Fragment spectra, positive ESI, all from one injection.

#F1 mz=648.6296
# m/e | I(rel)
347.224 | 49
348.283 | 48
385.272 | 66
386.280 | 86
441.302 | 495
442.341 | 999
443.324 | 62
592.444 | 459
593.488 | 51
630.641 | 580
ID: Composition C42H82NO3+; not identified further. A better scan would help confirm this. RT 24.6 min.

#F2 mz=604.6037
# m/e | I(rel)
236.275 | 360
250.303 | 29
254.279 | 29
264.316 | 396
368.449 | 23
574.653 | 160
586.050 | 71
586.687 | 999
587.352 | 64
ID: Composition C40H78NO2+; not identified further. A better scan would help confirm this. Some main peaks are unassigned, so the spectrum may be mixed. RT 24.6 min.

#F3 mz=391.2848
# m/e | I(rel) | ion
99.044 | 34 | 
109.102 | 34 | 
115.075 | 34 | 
149.024 | 999 | C8H5O3+
150.027 | 465 | 
234.782 | 37 | 
290.082 | 39 | 
294.314 | 153 | 
338.106 | 33 | 
374.389 | 34 | 
ID: Ion C24H39O4+, likely [M+H]+ of C24H38O4; structure open. Likely class: Benzene and substituted derivatives. RT 24.8 min.
Chance of each structure for C24H38O4 [M+H]+: 6% Dioctyl Phthalate, CCCCCCCCOC(=O)c1ccccc1C(=O)OCCCCCCCC | 4% Diisooctyl phthalate, CC(C)CCCCCOC(=O)c1ccccc1C(=O)OCCCCCC(C)C | 4% Di-n-2-propylpentylphthalate, CCCC(CCC)COC(=O)c1ccccc1C(=O)OCC(CCC)CCC | 86% something else

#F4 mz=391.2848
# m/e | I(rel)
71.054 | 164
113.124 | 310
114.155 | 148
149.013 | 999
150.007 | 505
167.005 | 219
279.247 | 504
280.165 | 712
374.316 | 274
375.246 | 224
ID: Composition C24H39O4+; not identified further. A better scan would help confirm this. Some main peaks are unassigned, so the spectrum may be mixed. RT 24.8 min.

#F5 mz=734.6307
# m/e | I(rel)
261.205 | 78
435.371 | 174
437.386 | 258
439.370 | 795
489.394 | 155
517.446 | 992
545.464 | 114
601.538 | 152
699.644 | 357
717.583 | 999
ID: Ion formula probably C45H84NO6+. A better scan would help confirm this. Some main peaks are unassigned, so the spectrum may be mixed. RT 24.8 min.

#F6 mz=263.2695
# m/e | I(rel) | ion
104.992 | 35 | 
132.139 | 999 | C7H18NO+ (loss of C7H17NO)
146.154 | 23 | 
245.155 | 11 | 
245.226 | 14 | 
ID: Ion formula probably C14H35N2O2+. RT 24.9 min.

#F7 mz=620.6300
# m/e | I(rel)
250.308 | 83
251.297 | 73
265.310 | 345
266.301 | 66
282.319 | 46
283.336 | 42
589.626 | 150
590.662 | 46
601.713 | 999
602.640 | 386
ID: Likely inorganic or metal-containing ion. A better scan would help confirm this. RT 25.0 min.

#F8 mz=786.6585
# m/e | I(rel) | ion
184.050 | 126 | 
487.424 | 44 | 
489.390 | 239 | 
491.385 | 254 | 
493.455 | 23 | 
597.488 | 210 | C39H65O4+ (loss of C10H23NO2)
599.522 | 150 | 
751.580 | 104 | 
767.891 | 25 | 
769.638 | 999 | C49H85O6+ (loss of NH3)
ID: Ion C49H88NO6+, likely [M+NH4]+ of C49H84O6; structure open. Likely class: Glycerolipids. A better scan would help confirm this. RT 25.1 min.

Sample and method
MS platform: LTQ Velos ETD
Study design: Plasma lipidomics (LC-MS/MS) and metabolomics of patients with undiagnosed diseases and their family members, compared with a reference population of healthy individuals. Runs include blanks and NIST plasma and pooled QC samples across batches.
Run type: pooled QC
Method: LC-MS/MS lipidomics, positive mode
Data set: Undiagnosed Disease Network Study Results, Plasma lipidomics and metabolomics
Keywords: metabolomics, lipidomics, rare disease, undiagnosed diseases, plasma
